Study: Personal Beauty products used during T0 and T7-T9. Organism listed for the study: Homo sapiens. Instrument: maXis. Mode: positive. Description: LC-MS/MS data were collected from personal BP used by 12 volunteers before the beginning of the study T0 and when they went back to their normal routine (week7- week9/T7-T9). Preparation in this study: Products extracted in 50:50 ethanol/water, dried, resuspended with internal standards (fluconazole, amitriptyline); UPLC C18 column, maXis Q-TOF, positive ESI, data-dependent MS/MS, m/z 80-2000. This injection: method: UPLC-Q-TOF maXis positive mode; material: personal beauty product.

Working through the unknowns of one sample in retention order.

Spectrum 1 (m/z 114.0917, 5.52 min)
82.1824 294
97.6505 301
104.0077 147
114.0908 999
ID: Best ion formula, uncertain: C6H12NO+. This scan alone may not settle the call.

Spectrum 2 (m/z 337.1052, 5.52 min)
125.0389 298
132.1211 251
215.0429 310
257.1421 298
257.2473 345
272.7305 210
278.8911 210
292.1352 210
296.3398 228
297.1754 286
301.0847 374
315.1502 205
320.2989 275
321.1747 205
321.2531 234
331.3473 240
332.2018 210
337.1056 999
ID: Best ion formula, uncertain: C18H18NaO5+. This ion alone may not settle the call. Much of the strong signal is not assigned to this ion.

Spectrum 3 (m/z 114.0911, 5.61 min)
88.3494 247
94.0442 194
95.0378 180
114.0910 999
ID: Ion formula C6H12NO+; adduct and structure open. This scan alone may not settle the call.

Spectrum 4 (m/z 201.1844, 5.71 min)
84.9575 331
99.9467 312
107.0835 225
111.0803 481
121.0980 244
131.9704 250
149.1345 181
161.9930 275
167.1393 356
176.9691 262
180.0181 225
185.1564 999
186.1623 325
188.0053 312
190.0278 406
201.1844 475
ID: Best ion formula, uncertain: C12H25O2+. This scan alone may not settle the call. Much of the strong signal is not assigned to this ion.

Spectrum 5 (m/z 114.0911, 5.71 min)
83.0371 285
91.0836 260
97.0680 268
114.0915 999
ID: Ion formula C6H12NO+; adduct and structure open.

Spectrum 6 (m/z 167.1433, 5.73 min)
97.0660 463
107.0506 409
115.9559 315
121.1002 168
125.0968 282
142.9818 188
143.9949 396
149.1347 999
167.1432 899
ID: Likely formula C11H18O ([M+H]+, ion C11H19O+).

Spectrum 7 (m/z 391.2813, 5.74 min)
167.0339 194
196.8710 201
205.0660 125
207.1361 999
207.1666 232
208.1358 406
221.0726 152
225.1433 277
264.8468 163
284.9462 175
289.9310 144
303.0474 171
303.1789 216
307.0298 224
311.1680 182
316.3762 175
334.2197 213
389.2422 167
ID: Ion formula C22H40NaO4+; adduct and structure open. This ion alone may not settle the call. Much of the strong signal is not assigned to this ion.

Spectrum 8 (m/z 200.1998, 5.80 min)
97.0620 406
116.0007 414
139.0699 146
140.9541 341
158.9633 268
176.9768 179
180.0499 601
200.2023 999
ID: Best ion formula, uncertain: C12H26NO+. This scan alone may not settle the call. Much of the strong signal is not assigned to this ion.

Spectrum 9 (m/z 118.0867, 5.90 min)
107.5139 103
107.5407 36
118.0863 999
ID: Ion formula C5H12NO2+; adduct and structure open. This scan alone may not settle the call.

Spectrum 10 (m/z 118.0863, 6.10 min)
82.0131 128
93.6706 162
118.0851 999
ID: Best ion formula, uncertain: C5H12NO2+. This scan alone may not settle the call.

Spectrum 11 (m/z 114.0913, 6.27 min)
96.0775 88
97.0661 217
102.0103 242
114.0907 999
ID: Ion formula C6H12NO+; adduct and structure open.

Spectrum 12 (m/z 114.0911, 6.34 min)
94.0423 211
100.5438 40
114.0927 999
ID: Best ion formula, uncertain: C6H12NO+. This scan alone may not settle the call.

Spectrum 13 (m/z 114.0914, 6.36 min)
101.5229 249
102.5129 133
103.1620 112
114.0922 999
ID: Best ion formula, uncertain: C6H12NO+. This scan alone may not settle the call.

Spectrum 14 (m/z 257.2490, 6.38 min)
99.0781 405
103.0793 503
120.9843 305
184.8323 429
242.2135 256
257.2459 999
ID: Best ion formula, uncertain: C16H33O2+. This scan alone may not settle the call.

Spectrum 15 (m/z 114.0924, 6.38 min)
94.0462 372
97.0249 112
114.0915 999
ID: Best ion formula, uncertain: C6H12NO+. This scan alone may not settle the call.

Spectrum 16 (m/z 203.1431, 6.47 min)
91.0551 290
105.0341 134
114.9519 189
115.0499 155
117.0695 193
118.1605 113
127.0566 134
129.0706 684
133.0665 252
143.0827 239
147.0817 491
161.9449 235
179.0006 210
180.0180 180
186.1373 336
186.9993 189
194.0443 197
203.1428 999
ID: Likely formula C14H18O ([M+H]+, ion C14H19O+).

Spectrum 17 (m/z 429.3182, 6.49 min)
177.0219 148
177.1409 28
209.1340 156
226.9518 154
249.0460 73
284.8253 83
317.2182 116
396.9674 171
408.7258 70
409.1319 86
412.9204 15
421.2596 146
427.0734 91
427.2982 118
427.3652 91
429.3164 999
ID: Best ion formula, uncertain: C22H46NaO6+. This ion alone may not settle the call.

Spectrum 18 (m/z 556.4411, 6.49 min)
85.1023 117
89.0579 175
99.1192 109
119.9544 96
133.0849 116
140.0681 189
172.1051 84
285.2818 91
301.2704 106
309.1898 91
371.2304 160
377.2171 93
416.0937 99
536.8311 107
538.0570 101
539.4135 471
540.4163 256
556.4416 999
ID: Likely formula C28H58O9 ([M+NH4]+, ion C28H62NO9+).

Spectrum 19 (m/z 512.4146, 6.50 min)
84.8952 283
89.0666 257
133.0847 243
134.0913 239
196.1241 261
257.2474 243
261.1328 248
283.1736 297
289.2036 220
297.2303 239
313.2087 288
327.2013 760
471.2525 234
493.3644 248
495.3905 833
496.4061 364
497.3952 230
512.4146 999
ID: Best ion formula, uncertain: C26H58NO8+.

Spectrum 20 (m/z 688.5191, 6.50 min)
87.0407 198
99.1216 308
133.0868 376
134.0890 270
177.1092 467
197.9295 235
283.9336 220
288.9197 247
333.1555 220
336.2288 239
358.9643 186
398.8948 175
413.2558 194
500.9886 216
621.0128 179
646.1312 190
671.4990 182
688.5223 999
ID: Best ion formula, uncertain: C34H74NO12+. Much of the strong signal is not assigned to this ion.

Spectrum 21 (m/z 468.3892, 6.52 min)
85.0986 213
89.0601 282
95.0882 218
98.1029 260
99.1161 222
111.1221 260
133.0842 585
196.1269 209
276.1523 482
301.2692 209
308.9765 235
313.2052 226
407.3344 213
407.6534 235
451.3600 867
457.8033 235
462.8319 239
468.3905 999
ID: Best ion formula, uncertain: C24H54NO7+. Much of the strong signal is not assigned to this ion.

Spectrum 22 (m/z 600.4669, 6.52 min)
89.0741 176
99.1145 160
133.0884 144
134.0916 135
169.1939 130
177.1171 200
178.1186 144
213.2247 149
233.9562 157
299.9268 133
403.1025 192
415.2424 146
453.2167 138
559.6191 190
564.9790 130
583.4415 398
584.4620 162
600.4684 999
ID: Best ion formula, uncertain: C30H66NO10+. Much of the strong signal is not assigned to this ion.

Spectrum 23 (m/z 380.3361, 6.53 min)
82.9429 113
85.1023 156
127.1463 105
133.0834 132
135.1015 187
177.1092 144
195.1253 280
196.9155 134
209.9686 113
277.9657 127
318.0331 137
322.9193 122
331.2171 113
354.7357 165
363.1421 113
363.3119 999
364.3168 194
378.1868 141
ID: Tentatively 3,6,9,12-Tetraoxatetracosan-1-ol, CCCCCCCCCCCCOCCOCCOCCOCCO or a related isomer (C20H42O5, [M+NH4]+). Much of the strong signal is not assigned to this ion.

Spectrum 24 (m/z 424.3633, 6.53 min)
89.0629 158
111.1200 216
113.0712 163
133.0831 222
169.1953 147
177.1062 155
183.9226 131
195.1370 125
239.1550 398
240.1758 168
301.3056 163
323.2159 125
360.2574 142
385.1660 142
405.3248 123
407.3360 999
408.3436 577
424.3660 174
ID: Tentatively Laureth-5, CCCCCCCCCCCCOCCOCCOCCOCCOCCO or a related isomer (C22H46O6, [M+NH4]+). Much of the strong signal is not assigned to this ion.

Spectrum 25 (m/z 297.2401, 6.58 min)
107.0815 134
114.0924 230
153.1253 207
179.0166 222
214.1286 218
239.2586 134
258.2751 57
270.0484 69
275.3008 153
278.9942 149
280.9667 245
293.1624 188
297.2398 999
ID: Ion formula C18H33O3+; adduct and structure open. This scan alone may not settle the call. Much of the strong signal is not assigned to this ion.
